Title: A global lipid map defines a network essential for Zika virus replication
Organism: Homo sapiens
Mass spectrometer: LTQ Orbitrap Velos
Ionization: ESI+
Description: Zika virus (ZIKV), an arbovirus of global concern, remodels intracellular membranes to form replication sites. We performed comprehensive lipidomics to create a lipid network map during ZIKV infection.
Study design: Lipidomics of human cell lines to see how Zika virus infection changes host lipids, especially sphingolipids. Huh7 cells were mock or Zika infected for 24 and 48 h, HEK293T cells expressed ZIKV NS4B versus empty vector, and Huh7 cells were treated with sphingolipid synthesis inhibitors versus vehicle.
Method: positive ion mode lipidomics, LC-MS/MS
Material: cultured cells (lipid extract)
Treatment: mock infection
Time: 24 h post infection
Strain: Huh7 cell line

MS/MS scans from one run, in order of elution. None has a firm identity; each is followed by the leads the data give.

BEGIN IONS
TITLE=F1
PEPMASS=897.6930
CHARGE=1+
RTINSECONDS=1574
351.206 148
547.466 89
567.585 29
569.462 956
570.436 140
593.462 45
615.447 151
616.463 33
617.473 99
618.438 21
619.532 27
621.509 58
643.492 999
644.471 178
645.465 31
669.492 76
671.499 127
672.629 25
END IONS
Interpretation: Composition C57H94NaO6+; not identified further. This scan alone may not settle the call.

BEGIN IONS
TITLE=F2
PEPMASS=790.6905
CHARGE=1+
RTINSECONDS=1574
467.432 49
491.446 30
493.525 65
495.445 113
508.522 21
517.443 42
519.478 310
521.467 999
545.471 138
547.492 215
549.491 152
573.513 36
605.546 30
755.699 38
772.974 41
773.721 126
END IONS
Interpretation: Ion formula probably C49H92NO6+.

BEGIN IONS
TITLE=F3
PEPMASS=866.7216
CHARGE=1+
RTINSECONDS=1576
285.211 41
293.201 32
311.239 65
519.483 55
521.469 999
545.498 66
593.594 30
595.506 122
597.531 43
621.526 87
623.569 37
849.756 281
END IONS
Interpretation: Composition C55H96NO6+; not identified further. This scan alone may not settle the call.
